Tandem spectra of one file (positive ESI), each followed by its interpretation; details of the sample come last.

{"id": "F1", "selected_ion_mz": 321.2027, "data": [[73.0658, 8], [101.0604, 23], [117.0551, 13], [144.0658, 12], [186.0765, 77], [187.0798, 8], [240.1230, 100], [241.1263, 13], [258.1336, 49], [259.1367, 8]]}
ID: By mass alone: 144.0658 C6H10NO3+, 117.0551 C5H9O3+, 101.0604 C5H9O2+, 73.0658 C4H9O+. RT = 124 s

{"id": "F2", "selected_ion_mz": 395.0957, "data": [[117.0551, 16, "C5H9O3+"], [129.0551, 31, "C6H9O3+"], [171.0655, 25, "C8H11O4+"], [185.0425, 13, "C6H10NaO5+"], [192.9621, 16, "C4HO9+"], [193.0024, 14], [206.9955, 18], [210.9729, 19, "C4H3O10+"], [233.0421, 100, "C10H10NaO5+"], [393.2098, 29]]}
ID: Tentative composition C16H20NaO10+. This ion alone may not settle the call. RT = 126 s

{"id": "F3", "selected_ion_mz": 262.1289, "data": [[70.0661, 100, "C4H8N+"], [117.0550, 69, "C5H9O3+"], [136.0761, 57, "C8H10NO+"], [197.1287, 48], [202.1077, 55, "C9H16NO4+ (loss of C2H4O2)"], [202.9694, 49], [203.0818, 36], [203.9687, 44], [220.1180, 43, "C9H18NO5+ (loss of C2H2O)"], [245.0913, 53]]}
ID: Tentative composition C11H20NO6+. A better scan would help confirm this. RT = 126 s

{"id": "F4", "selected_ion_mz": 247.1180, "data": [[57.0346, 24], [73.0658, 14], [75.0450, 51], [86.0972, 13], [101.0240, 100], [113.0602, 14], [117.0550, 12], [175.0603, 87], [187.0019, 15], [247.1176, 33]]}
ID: By mass alone: 117.0550 C5H9O3+, 113.0602 C6H9O2+, 101.0240 C4H5O3+, 86.0972 C5H12N+, 75.0450 C3H7O2+, 73.0658 C4H9O+. RT = 126 s

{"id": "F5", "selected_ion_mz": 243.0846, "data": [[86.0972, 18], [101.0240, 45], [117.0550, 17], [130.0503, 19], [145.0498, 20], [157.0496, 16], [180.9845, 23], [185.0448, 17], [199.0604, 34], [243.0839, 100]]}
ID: By mass alone: 117.0550 C5H9O3+, 101.0240 C4H5O3+. RT = 126 s

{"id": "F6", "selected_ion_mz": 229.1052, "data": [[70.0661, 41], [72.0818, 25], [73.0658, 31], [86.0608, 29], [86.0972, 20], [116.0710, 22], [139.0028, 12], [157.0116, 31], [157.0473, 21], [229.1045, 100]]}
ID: By mass alone: 86.0972 C5H12N+, 86.0608 C4H8NO+, 73.0658 C4H9O+. RT = 126 s

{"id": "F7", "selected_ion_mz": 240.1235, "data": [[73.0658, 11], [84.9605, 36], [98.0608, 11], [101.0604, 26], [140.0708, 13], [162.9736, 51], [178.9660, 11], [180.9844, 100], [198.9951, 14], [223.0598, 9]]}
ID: By mass alone: 101.0604 C5H9O2+, 98.0608 C5H8NO+, 73.0658 C4H9O+. RT = 127 s

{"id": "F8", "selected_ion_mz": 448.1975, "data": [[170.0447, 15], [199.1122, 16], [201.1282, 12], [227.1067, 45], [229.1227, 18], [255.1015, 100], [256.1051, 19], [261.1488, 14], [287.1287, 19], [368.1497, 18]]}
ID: Not annotated. RT = 127 s

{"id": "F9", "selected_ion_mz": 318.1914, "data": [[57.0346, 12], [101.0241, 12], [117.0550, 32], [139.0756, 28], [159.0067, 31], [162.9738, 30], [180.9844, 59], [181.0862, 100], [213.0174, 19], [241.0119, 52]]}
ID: By mass alone: 117.0550 C5H9O3+, 101.0241 C4H5O3+. RT = 128 s

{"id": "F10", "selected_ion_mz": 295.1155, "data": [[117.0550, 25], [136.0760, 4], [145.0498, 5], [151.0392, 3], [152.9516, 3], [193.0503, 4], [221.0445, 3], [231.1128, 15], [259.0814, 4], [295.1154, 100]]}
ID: By mass alone: 136.0760 C8H10NO+, 117.0550 C5H9O3+. RT = 128 s

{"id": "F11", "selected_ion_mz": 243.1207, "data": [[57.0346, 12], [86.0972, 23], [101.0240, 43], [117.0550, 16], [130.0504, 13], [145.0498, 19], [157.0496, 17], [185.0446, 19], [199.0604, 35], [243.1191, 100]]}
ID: By mass alone: 117.0550 C5H9O3+, 86.0972 C5H12N+. RT = 128 s

{"id": "F12", "selected_ion_mz": 201.0760, "data": [[73.0294, 11, "C3H5O2+"], [73.0658, 100, "C4H9O+"], [84.0452, 31], [85.0292, 16, "C4H5O2+"], [85.0656, 16, "C5H9O+"], [101.0240, 93, "C4H5O3+"], [101.0604, 63, "C5H9O2+"], [113.0601, 21, "C6H9O2+ (loss of C3H4O3)"], [130.0503, 71], [201.0759, 12, "C9H13O5+ (precursor)"]]}
ID: Tentative composition C9H13O5+. This ion alone may not settle the call. RT = 128 s

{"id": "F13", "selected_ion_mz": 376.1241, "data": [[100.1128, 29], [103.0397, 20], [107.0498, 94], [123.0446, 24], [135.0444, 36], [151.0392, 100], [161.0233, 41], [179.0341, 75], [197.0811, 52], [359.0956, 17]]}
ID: Formula candidates: C15H22NO10+ (86% of fragment height). Under C15H22NO10+: main product ions: 197.0811 C10H13O4+, 179.0341 C9H7O4+, 161.0233 C9H5O3+, 151.0392 C8H7O3+, 135.0444 C8H7O2+, 123.0446 C7H7O2+, 107.0498 C7H7O+, 103.0397 C4H7O3+. RT = 129 s

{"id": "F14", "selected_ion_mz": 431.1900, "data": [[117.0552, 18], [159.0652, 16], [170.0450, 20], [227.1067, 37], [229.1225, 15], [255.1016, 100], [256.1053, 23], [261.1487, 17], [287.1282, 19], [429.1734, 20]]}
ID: By mass alone: 117.0552 C5H9O3+. RT = 129 s

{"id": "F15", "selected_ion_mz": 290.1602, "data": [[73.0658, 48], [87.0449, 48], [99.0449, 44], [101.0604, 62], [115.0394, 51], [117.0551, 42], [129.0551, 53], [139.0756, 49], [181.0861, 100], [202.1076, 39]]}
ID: Formula candidates: C13H24NO6+ (79% of fragment height). Under C13H24NO6+: assigned ions: 202.1076 C9H16NO4+, 181.0861 C10H13O3+, 139.0756 C8H11O2+, 129.0551 C6H9O3+, 117.0551 C5H9O3+, 115.0394 C5H7O3+, 101.0604 C5H9O2+, 99.0449 C5H7O2+, 87.0449 C4H7O2+, 73.0658 C4H9O+. RT = 129 s

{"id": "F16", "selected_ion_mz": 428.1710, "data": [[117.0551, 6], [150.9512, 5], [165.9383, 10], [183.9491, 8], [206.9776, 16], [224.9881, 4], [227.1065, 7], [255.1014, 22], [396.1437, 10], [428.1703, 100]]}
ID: By mass alone: 117.0551 C5H9O3+. RT = 129 s

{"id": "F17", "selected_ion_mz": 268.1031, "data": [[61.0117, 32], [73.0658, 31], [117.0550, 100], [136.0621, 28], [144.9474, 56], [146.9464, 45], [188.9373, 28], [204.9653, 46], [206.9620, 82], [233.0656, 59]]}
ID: Tentative composition C10H14N5O4+. The call may need more than this one scan. Some main peaks are unassigned, so the spectrum may be mixed. RT = 129 s

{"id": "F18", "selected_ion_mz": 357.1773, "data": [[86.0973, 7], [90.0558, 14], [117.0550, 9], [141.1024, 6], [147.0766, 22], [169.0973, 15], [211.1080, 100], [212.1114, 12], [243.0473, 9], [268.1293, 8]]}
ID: Formula candidates: C15H25N4O6+ (65% of fragment height); C13H30N2O7P+ (58% of fragment height). By mass alone: 147.0766 C5H11N2O3+, 117.0550 C5H9O3+, 90.0558 C3H8NO2+, 86.0973 C5H12N+. RT = 130 s

{"id": "F19", "selected_ion_mz": 227.1393, "data": [[70.0661, 11, "C4H8N+"], [86.0608, 23, "C4H8NO+"], [86.0972, 12, "C5H12N+"], [114.0554, 5, "C5H8NO2+"], [117.0551, 6, "C5H9O3+"], [157.0114, 9], [169.0858, 6, "C9H13O3+ (loss of C2H6N2)"], [199.1445, 6, "C10H19N2O2+ (loss of CO)"], [209.1286, 6, "C11H17N2O2+ (loss of H2O)"], [227.1390, 100, "C11H19N2O3+ (precursor)"]]}
ID: Tentative composition C11H19N2O3+. RT = 130 s.
Structure candidates for C11H18N2O3 [M+H]+, most likely first: cyclo(L-Leu-L-4-Hyp), CC(C)CC1NC(=O)C2CC(O)CN2C1=O (0.15) | cyclo(2-Hydroxy-Pro-Leu), CC(C)CC1NC(=O)C2(O)CCCN2C1=O (0.04) | CCC(C)C1NC(=O)C2CC(O)CN2C1=O (0.03) | none of these (0.78)

{"id": "F20", "selected_ion_mz": 250.1289, "data": [[73.0658, 81, "C4H9O+"], [99.0811, 52, "C6H11O+"], [101.0605, 100, "C5H9O2+"], [117.0551, 45, "C5H9O3+"], [121.0289, 38, "C7H5O2+"], [143.0341, 43], [150.9513, 66], [151.0393, 62, "C8H7O3+ (loss of C2H13NO3)"], [186.1125, 40, "C9H16NO3+ (loss of CH2O2 + H2O)"], [215.0916, 83, "C10H15O5+ (loss of H2O + NH3)"]]}
ID: Tentative composition C10H20NO6+. RT = 130 s

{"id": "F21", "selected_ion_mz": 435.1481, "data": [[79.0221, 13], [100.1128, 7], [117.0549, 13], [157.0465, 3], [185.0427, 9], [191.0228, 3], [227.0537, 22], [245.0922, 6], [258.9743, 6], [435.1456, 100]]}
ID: By mass alone: 117.0549 C5H9O3+, 100.1128 C6H14N+. RT = 130 s

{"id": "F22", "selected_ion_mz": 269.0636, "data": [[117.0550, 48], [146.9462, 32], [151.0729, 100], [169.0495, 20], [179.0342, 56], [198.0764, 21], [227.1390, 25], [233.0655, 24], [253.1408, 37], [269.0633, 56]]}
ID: By mass alone: 117.0550 C5H9O3+. RT = 130 s

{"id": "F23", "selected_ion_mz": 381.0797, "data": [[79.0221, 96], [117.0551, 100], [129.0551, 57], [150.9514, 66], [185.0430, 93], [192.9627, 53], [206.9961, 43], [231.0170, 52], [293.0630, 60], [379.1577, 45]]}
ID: By mass alone: 129.0551 C6H9O3+, 117.0551 C5H9O3+. RT = 131 s

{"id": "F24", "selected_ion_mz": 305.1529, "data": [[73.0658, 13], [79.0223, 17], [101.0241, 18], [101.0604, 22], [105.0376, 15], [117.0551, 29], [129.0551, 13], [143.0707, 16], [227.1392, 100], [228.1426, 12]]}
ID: Formula candidates: C13H25N2O4S+ (74% of fragment height). By mass alone: 143.0707 C7H11O3+, 129.0551 C6H9O3+, 117.0551 C5H9O3+, 101.0604 C5H9O2+, 101.0241 C4H5O3+. RT = 131 s

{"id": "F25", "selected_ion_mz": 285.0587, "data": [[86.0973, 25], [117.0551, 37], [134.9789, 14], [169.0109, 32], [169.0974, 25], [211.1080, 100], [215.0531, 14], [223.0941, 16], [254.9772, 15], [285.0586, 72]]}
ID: By mass alone: 117.0551 C5H9O3+. RT = 131 s

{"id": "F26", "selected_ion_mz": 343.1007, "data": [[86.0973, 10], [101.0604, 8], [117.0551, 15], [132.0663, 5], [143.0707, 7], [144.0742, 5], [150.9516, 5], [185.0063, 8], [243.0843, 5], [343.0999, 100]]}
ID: By mass alone: 143.0707 C7H11O3+, 132.0663 C5H10NO3+, 117.0551 C5H9O3+, 101.0604 C5H9O2+, 86.0973 C5H12N+. RT = 131 s

{"id": "F27", "selected_ion_mz": 340.1608, "data": [[73.0658, 9, "C4H9O+"], [101.0605, 39, "C5H9O2+"], [115.0758, 13, "C6H11O2+"], [117.0551, 11, "C5H9O3+"], [129.0550, 8, "C6H9O3+"], [143.0706, 100, "C7H11O3+"], [144.0741, 7], [175.0604, 19, "C7H11O5+"], [189.0763, 7, "C8H13O5+"], [261.1234, 10]]}
ID: Tentative composition C13H26NO9+. This ion alone may not settle the call. RT = 132 s

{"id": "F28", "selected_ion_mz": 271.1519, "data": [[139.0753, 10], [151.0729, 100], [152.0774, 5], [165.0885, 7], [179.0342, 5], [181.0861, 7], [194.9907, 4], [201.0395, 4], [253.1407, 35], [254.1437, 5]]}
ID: Unknown. RT = 132 s

{"id": "F29", "selected_ion_mz": 268.1396, "data": [[75.0450, 48, "C3H7O2+"], [93.0554, 100, "C3H9O3+"], [117.0551, 80, "C5H9O3+"], [131.0708, 94, "C6H11O3+"], [144.9474, 51], [187.0969, 87, "C9H15O4+ (loss of CH7NO3)"], [206.9617, 77], [215.0916, 55, "C10H15O5+ (loss of 2 H2O + NH3)"], [227.1392, 53], [233.1020, 68, "C10H17O6+ (loss of H2O + NH3)"]]}
ID: Likely formula C10H18O7 ([M+NH4]+, ion C10H22NO7+). A better scan would help confirm this. RT = 132 s

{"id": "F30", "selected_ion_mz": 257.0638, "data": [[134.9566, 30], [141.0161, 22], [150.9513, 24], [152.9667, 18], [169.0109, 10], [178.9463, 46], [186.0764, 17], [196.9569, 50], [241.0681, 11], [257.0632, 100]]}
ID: No annotation. RT = 133 s

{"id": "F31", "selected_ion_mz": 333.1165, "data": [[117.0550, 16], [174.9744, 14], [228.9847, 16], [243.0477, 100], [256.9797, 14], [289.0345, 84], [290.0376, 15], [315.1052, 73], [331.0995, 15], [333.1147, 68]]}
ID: By mass alone: 117.0550 C5H9O3+. RT = 133 s

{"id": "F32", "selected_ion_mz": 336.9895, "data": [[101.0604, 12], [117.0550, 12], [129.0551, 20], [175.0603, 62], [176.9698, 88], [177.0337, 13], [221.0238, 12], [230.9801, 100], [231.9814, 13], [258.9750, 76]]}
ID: Likely inorganic or metal-containing ion. A better scan would help confirm this. RT = 133 s

{"id": "F33", "selected_ion_mz": 280.1034, "data": [[101.0240, 22, "C4H5O3+"], [117.0550, 100, "C5H9O3+"], [145.0498, 32, "C6H9O4+"], [179.0341, 40, "C9H7O4+"], [185.0449, 35, "C8H9O5+ (loss of C2H9NO3)"], [199.0605, 60, "C9H11O5+ (loss of CH7NO3)"], [221.0446, 74], [227.0552, 26, "C10H11O6+ (loss of 2 H2O + NH3)"], [245.0659, 94, "C10H13O7+ (loss of H2O + NH3)"], [245.1024, 25]]}
ID: Likely formula C10H14O8 ([M+NH4]+, ion C10H18NO8+). RT = 134 s

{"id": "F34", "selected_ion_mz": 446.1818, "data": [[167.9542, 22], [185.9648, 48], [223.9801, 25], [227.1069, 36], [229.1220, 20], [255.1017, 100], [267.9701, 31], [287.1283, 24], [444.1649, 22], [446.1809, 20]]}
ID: Unknown. RT = 134 s

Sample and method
Sample origin: Fusarium fujikuroi
MS platform: Q Exactive
Material: culture extract
Treatment: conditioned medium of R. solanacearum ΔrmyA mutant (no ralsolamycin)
Medium: low-nitrogen ICI medium (6 mM NH4NO3)
Dataset: Fusarium
Keywords: Co-Culture 10% ICI 100% ICI
